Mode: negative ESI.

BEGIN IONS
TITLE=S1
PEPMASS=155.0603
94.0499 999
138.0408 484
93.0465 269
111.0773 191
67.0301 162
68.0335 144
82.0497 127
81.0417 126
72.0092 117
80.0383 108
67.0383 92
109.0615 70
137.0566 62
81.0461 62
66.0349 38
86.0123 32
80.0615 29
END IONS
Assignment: No confident formula. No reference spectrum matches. The spectrum may be mixed. Retention time: 16.1 min. CE 53.

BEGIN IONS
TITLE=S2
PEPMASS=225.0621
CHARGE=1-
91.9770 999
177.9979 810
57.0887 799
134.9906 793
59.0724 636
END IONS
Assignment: Tentative composition C8H9N4O4-. Another ion of the same compound would help confirm this. Much of the strong signal is not assigned to this ion. Retention time: 16.1 min. CE 53.

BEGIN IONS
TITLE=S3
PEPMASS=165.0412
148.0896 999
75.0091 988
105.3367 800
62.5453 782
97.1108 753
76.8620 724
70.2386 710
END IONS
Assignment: Tentative composition C6H5N4O2-. Much of the strong signal is not assigned to this ion. Retention time: 16.1 min. CE 53.

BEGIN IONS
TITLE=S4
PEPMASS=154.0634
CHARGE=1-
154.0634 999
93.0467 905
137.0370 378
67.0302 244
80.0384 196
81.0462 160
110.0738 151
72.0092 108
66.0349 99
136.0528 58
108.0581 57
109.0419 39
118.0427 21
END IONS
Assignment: Losses from the precursor: NH3 to 137.0370, CO2 to 110.0738. No confident formula. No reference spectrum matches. Retention time: 16.3 min. CE 53.

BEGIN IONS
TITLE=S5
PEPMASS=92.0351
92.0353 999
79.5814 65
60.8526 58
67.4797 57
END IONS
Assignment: Tentative composition C2H6NO3-. This scan alone may not settle the call. Retention time: 16.3 min. CE 53.

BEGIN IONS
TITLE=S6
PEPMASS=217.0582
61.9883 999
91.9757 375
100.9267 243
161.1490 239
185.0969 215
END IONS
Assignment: Tentative composition C7H13N4S2-. Much of the strong signal is not assigned to this ion. Retention time: 16.1 min. CE 53.

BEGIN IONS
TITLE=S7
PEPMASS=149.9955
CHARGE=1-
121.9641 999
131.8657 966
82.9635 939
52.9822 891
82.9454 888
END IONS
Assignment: Reads as inorganic or metal-containing ion. Retention time: 16.0 min. CE 53.

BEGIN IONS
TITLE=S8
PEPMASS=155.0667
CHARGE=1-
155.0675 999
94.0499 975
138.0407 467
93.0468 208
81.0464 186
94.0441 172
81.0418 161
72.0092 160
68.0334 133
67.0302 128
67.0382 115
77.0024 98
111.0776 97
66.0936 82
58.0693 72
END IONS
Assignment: Losses from the precursor: NH3 to 138.0407. No confident formula. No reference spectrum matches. Retention time: 16.1 min. CE 53.

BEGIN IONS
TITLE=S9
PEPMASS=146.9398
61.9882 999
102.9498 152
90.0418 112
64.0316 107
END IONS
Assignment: Reads as inorganic or metal-containing ion. This scan alone may not settle the call. Retention time: 15.9 min. CE 53.

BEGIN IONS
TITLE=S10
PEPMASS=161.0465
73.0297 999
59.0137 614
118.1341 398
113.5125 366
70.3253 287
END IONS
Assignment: Tentative composition C7H5N4O-. Much of the strong signal is not assigned to this ion. Retention time: 16.1 min. CE 53.

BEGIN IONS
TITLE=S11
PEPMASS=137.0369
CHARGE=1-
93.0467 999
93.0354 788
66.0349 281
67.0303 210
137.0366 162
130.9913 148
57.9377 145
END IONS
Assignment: Tentative composition C6H5N2O2-. Retention time: 16.2 min. CE 53.
Annotated peaks: 66.0349 = C4H4N- loss of C2HNO2; 67.0303 = C3H3N2- loss of C3H2O2; 93.0467 = C5H5N2- loss of CO2; 137.0366 = C6H5N2O2- (precursor)

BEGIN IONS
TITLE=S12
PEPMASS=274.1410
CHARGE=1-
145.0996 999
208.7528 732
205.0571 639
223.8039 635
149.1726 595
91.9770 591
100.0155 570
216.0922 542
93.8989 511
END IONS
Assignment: Tentative composition C11H20N3O5-. This scan alone may not settle the call. Much of the strong signal is not assigned to this ion. Retention time: 16.0 min. CE 53.

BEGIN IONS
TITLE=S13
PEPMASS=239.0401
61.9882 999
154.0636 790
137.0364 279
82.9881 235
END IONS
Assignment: Tentative composition C7H12N4NaS2-. Another ion of the same compound would help confirm this. Much of the strong signal is not assigned to this ion. Retention time: 16.3 min. CE 53.

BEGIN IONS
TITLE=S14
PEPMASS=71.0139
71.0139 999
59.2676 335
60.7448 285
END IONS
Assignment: The ion is C3H3O2-. Possibly formed in the source. Retention time: 16.3 min. CE 53.

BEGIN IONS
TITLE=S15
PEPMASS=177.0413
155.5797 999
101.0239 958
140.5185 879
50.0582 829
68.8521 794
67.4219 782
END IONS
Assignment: Tentative composition C7H5N4O2-. Another ion of the same compound would help confirm this. Much of the strong signal is not assigned to this ion. Retention time: 16.3 min. CE 53.

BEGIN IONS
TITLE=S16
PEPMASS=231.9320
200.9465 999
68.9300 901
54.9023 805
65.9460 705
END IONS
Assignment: Reads as inorganic or metal-containing ion. Retention time: 16.2 min. CE 53.

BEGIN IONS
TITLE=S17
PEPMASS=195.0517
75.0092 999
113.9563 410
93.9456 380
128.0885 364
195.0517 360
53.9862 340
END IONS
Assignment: Tentative composition C7H7N4O3-. Much of the strong signal is not assigned to this ion. Retention time: 16.0 min. CE 53.

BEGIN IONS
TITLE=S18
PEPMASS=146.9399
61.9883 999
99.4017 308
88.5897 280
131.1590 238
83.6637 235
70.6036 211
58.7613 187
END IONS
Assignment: Reads as inorganic or metal-containing ion. This scan alone may not settle the call. Retention time: 16.3 min. CE 53.

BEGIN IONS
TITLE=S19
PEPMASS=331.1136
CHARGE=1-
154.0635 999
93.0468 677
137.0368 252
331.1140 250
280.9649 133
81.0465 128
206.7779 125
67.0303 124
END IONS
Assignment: Tentative composition C12H16N6NaO4-. Another ion of the same compound would help confirm this. Retention time: 16.1 min. CE 53.
Annotated peaks: 67.0303 = C3H3N2-; 81.0465 = C4H5N2-; 93.0468 = C5H5N2-; 331.1140 = C12H16N6NaO4- (precursor)

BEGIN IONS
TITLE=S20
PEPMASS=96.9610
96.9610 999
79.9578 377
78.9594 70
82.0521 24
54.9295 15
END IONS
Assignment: Reads as inorganic or metal-containing ion. Retention time: 16.3 min. CE 53.

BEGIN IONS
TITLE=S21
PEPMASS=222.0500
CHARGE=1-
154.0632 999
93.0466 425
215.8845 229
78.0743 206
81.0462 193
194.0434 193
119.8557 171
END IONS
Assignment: No confident formula. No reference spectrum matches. Retention time: 16.1 min. CE 53.

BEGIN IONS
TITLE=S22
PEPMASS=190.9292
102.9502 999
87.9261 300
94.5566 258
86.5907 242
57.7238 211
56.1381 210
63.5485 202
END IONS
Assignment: Reads as inorganic or metal-containing ion. This scan alone may not settle the call. Retention time: 16.2 min. CE 53.

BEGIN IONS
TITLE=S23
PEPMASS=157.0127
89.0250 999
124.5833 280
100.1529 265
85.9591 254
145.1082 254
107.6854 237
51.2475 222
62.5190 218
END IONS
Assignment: Tentative composition C5H2N4NaO-. Another ion of the same compound would help confirm this. Much of the strong signal is not assigned to this ion. Retention time: 16.3 min. CE 53.

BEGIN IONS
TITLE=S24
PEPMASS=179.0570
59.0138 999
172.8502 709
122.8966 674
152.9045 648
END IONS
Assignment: Tentative composition C7H7N4O2-. Much of the strong signal is not assigned to this ion. Retention time: 16.0 min. CE 53.

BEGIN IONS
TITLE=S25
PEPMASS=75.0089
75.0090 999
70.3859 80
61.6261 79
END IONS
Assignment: Tentative composition C2H3O3-. Possibly formed in the source. Retention time: 16.3 min. CE 53.

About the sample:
Species: Rattus norvegicus
MS platform: Thermo Q Exactive Orbitrap
Study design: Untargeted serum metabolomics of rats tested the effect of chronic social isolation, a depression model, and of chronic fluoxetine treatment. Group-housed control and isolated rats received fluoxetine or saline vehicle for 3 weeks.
Treatment: vehicle (saline)
Time: 3 weeks treatment
Material: serum
Health: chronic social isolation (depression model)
Sample metadata: chromatography: HILIC; SeQuant ZIC-HILIC (150 x 2.1mm,5um)
Data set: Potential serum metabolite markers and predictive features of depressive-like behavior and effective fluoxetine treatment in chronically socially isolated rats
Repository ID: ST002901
